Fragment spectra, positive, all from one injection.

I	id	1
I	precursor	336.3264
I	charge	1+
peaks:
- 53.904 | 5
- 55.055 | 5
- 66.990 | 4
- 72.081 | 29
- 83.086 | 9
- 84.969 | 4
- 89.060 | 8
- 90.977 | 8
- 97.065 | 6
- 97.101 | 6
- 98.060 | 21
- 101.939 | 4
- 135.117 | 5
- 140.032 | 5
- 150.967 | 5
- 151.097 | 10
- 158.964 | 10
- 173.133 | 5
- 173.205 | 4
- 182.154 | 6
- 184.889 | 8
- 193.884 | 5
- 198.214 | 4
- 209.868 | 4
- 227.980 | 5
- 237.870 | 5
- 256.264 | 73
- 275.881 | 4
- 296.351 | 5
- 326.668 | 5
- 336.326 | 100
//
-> A weak lead: FA 18:1 amide of pyrrolidine, C22H41NO, [M+H]+. tR 445 s.
Assigned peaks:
  55.055 C4H7+
  72.081 C4H10N+
  83.086 C6H11+
  97.065 C6H9O+
  97.101 C7H13+
  98.060 C5H8NO+
  135.117 C10H15+
  173.133 C13H17+
  182.154 C11H20NO+
  256.264 C16H34NO+
  336.326 precursor

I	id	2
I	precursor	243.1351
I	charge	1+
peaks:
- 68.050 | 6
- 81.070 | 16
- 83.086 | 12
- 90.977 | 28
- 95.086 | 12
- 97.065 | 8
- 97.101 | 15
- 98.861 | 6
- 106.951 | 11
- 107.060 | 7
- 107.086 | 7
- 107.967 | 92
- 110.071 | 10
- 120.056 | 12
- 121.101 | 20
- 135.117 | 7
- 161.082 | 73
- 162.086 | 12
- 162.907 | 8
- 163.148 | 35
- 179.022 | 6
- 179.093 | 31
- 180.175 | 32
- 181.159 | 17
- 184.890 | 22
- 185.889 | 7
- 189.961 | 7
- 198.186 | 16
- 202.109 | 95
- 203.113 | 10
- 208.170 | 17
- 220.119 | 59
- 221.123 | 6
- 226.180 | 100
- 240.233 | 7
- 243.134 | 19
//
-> Composition C12H15N6+; not identified further. This ion alone may not settle the call. Some main peaks are unassigned, so the spectrum may be mixed. tR 447 s.

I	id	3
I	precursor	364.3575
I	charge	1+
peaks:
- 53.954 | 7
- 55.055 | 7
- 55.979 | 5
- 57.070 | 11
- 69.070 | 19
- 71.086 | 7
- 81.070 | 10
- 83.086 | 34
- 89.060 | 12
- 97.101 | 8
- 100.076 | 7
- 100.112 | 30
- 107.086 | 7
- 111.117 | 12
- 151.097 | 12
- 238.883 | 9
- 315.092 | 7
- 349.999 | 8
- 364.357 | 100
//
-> Composition C24H46NO+; not identified further. A better scan would help confirm this. tR 451 s.
Assigned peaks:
  55.055 C4H7+
  57.070 C4H9+
  69.070 C5H9+
  71.086 C5H11+
  81.070 C6H9+
  83.086 C6H11+
  97.101 C7H13+
  100.076 C5H10NO+
  100.112 C6H14N+
  107.086 C8H11+
  111.117 C8H15+
  364.357 precursor

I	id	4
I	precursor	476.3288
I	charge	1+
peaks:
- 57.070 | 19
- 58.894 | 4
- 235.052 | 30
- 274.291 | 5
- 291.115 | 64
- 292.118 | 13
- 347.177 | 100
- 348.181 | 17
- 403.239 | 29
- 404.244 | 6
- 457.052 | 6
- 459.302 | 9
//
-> [M+NH4]+ of C28H43O3P; best candidate, uncertain: bis(2,4-ditert-butylphenyl) hydrogen phosphite, CC(C)(C)c1ccc(OP(O)Oc2ccc(C(C)(C)C)cc2C(C)(C)C)c(C(C)(C)C)c1. Likely class: Benzene and substituted derivatives. tR 452 s.
Ranked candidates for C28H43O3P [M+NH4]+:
  bis(2,4-ditert-butylphenyl) hydrogen phosphite, CC(C)(C)c1ccc(OP(O)Oc2ccc(C(C)(C)C)cc2C(C)(C)C)c(C(C)(C)C)c1, p=0.59
  other, p=0.41
Assigned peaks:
  57.070 C4H9+
  235.052 C12H12O3P+
  291.115 C16H20O3P+
  347.177 C20H28O3P+
  403.239 C24H36O3P+
  459.302 C28H44O3P+

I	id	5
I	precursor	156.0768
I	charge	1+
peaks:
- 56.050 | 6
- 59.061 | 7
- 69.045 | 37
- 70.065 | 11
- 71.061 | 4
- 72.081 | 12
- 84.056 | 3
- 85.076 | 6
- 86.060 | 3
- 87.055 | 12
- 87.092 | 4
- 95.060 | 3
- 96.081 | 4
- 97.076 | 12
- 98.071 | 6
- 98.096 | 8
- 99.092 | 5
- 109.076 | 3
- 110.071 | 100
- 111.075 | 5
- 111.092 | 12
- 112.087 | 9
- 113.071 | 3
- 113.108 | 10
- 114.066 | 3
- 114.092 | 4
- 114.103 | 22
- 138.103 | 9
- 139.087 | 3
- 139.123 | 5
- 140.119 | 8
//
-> [M+H]+ of C6H9N3O2; best candidate, uncertain: histidine, NC(Cc1c[nH]cn1)C(=O)O. tR 453 s.
Ranked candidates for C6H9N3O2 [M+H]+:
  histidine, NC(Cc1c[nH]cn1)C(=O)O, p=0.63
  other, p=0.37
Assigned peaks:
  56.050 C3H6N+
  59.061 C2H7N2+
  69.045 C3H5N2+
  70.065 C4H8N+
  71.061 C3H7N2+
  72.081 C4H10N+
  85.076 C4H9N2+
  87.055 C3H7N2O+
  97.076 C5H9N2+
  98.071 C4H8N3+
  110.071 C5H8N3+
  112.087 C5H10N3+

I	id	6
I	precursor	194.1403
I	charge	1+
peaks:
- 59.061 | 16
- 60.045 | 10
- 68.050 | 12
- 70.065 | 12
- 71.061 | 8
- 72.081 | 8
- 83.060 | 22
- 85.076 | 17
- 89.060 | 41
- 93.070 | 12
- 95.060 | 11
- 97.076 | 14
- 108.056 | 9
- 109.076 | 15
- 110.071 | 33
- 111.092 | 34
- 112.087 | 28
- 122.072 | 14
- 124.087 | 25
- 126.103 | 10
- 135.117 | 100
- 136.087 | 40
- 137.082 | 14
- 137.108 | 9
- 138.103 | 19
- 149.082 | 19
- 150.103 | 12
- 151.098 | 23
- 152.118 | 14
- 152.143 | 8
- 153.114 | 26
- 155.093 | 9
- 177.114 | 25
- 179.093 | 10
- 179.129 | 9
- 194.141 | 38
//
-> Composition C9H16N5+; not identified further. This ion alone may not settle the call. tR 457 s.
Assigned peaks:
  59.061 C2H7N2+
  68.050 C4H6N+
  70.065 C4H8N+
  71.061 C3H7N2+
  72.081 C4H10N+
  83.060 C4H7N2+
  85.076 C4H9N2+
  95.060 C5H7N2+
  97.076 C5H9N2+
  108.056 C5H6N3+
  109.076 C6H9N2+
  110.071 C5H8N3+
  111.092 C6H11N2+
  112.087 C5H10N3+
  122.072 C6H8N3+
  124.087 C6H10N3+
  126.103 C6H12N3+
  136.087 C7H10N3+
  137.082 C6H9N4+
  137.108 C8H13N2+
  138.103 C7H12N3+
  149.082 C7H9N4+
  150.103 C8H12N3+
  151.098 C7H11N4+
  152.118 C8H14N3+
  153.114 C7H13N4+
  194.141 precursor

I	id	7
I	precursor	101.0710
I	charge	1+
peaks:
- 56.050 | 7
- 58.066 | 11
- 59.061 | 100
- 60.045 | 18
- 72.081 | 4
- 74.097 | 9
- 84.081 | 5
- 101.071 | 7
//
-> Likely formula C4H8N2O ([M+H]+, ion C4H9N2O+). tR 458 s.
Assigned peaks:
  56.050 C3H6N+
  58.066 C3H8N+
  59.061 C2H7N2+
  60.045 C2H6NO+
  101.071 precursor

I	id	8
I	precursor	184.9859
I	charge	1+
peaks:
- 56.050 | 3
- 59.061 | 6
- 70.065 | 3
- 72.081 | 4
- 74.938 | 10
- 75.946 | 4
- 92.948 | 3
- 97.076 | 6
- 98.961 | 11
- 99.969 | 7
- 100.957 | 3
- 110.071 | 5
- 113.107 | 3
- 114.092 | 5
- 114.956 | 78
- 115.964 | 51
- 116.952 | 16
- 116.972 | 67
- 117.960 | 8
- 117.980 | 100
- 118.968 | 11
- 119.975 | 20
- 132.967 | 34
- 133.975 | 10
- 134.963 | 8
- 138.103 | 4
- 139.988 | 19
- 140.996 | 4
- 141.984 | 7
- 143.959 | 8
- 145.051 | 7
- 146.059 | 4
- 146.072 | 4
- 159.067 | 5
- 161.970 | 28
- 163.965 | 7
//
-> Likely inorganic or metal-containing ion. A better scan would help confirm this. tR 459 s.

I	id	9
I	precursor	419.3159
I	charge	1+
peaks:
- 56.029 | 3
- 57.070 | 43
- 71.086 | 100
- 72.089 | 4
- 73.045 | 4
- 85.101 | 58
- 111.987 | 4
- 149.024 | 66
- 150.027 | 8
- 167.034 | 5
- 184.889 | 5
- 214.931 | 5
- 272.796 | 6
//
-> Formula candidates: C26H43O4+, score 0.81. The first would be C26H42O4 as [M+H]+. Under C26H43O4+: peaks explained: 167.034 C8H7O4+, 149.024 C8H5O3+, 85.101 C6H13+, 71.086 C5H11+, 57.070 C4H9+. tR 459 s.

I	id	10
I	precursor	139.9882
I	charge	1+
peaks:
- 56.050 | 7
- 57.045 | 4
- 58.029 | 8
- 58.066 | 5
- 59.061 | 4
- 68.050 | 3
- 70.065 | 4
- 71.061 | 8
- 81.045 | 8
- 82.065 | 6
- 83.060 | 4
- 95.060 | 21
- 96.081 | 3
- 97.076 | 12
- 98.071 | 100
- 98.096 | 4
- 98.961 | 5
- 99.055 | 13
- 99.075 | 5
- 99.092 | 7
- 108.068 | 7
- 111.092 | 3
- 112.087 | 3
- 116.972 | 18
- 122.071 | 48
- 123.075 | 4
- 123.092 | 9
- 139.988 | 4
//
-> No annotation. tR 461 s.

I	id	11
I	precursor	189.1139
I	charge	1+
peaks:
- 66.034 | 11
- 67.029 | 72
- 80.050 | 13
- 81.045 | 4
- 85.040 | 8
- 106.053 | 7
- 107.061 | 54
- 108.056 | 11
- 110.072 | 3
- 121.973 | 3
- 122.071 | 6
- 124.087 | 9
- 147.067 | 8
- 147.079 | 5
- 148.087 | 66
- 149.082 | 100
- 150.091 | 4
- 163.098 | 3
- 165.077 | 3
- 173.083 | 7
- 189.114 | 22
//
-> Best ion formula, uncertain: C10H13N4+. tR 461 s.
Assigned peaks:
  66.034 C4H4N+
  67.029 C3H3N2+
  80.050 C5H6N+
  107.061 C6H7N2+
  108.056 C5H6N3+
  122.071 C6H8N3+
  124.087 C6H10N3+
  147.067 C7H7N4+
  148.087 C8H10N3+
  149.082 C7H9N4+
  173.083 C9H9N4+
  189.114 precursor

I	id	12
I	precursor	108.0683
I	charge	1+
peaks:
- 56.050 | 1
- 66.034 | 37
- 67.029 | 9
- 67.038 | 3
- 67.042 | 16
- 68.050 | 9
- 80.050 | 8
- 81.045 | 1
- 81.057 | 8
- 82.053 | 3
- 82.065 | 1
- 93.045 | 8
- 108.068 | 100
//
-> Losses from the precursor: HCN to 81.057. Low-mass fragments fit 93.045 C5H5N2+, 80.050 C5H6N+, 68.050 C4H6N+, 67.029 C3H3N2+, 66.034 C4H4N+. tR 463 s.

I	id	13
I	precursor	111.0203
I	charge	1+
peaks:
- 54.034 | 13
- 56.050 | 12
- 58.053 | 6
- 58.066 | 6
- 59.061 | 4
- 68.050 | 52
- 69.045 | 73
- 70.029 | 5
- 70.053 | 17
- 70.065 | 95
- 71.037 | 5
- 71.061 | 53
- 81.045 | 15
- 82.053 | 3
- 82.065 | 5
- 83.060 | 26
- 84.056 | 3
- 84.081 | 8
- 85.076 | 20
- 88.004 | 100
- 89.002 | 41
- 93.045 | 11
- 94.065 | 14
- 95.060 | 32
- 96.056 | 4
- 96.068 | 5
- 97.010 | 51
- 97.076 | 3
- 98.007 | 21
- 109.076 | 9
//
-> No confident match or formula. tR 464 s.

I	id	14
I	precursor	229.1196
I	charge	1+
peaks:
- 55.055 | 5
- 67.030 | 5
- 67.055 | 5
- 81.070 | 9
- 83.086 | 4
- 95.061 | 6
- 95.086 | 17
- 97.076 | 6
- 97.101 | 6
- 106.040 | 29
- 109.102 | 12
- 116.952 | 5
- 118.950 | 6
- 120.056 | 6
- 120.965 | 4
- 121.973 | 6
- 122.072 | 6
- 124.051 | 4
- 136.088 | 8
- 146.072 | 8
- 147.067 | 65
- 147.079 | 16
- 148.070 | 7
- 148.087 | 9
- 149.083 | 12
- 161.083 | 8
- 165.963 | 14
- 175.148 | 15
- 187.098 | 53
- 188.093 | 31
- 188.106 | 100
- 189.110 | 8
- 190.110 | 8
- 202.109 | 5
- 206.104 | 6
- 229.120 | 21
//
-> Best ion formula, uncertain: C11H13N6+. The call may need more than this one scan. tR 464 s.
Assigned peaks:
  55.055 C4H7+
  67.030 C3H3N2+
  67.055 C5H7+
  81.070 C6H9+
  95.061 C5H7N2+
  95.086 C7H11+
  97.076 C5H9N2+
  106.040 C5H4N3+
  120.056 C6H6N3+
  122.072 C6H8N3+
  136.088 C7H10N3+
  146.072 C8H8N3+
  147.067 C7H7N4+
  147.079 C8H9N3+•
  148.087 C8H10N3+
  149.083 C7H9N4+
  161.083 C8H9N4+
  187.098 C10H11N4+
  188.093 C9H10N5+
  188.106 C10H12N4+•
  202.109 C10H12N5+
  229.120 precursor

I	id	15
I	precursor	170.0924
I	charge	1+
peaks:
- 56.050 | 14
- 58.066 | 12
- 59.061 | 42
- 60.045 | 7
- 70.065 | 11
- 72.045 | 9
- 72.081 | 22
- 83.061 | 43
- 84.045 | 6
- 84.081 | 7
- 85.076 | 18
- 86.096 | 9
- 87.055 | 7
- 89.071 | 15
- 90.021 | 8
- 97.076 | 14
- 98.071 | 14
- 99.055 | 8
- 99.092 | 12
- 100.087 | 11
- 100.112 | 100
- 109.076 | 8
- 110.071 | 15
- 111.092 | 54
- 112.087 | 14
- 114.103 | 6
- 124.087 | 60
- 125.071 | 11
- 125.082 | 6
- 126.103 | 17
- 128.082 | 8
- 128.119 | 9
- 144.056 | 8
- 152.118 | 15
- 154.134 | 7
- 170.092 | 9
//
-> Likely formula C7H11N3O2 ([M+H]+, ion C7H12N3O2+). tR 465 s.
Ranked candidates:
  1-Methyl-L-histidine, Cn1cnc(CC(N)C(=O)O)c1 as [M+H]+, p=0.06
  3-methylhistidine, C[n+]1c[nH]cc1CC(N)C(=O)O as [M+H]+, p=0.06
  2-(1H-imidazol-5-ylmethylamino)propanoic acid, CC(NCc1cnc[nH]1)C(=O)O as [M+H]+, p=0.04
  other, p=0.84
Assigned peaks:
  56.050 C3H6N+
  58.066 C3H8N+
  59.061 C2H7N2+
  60.045 C2H6NO+
  70.065 C4H8N+
  72.045 C3H6NO+
  72.081 C4H10N+
  83.061 C4H7N2+
  84.045 C4H6NO+
  84.081 C5H10N+
  85.076 C4H9N2+
  86.096 C5H12N+
  87.055 C3H7N2O+
  89.071 C3H9N2O+
  97.076 C5H9N2+
  98.071 C4H8N3+
  99.055 C4H7N2O+
  99.092 C5H11N2+
  100.087 C4H10N3+
  109.076 C6H9N2+
  110.071 C5H8N3+
  111.092 C6H11N2+
  112.087 C5H10N3+
  114.103 C5H12N3+
  124.087 C6H10N3+
  125.071 C6H9N2O+
  126.103 C6H12N3+
  128.082 C5H10N3O+
  170.092 precursor

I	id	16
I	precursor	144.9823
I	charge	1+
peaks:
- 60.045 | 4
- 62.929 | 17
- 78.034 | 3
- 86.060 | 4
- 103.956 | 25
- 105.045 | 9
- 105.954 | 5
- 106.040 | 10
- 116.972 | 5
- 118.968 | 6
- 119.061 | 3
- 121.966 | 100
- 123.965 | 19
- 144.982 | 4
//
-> Likely inorganic or metal-containing ion. tR 466 s.

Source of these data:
Sample origin: Mus musculus
Acquired on: Q Exactive
Sample: a blank or control run
Sample metadata: material: feces
Study: Mono-Colonized GF Reporter Mice
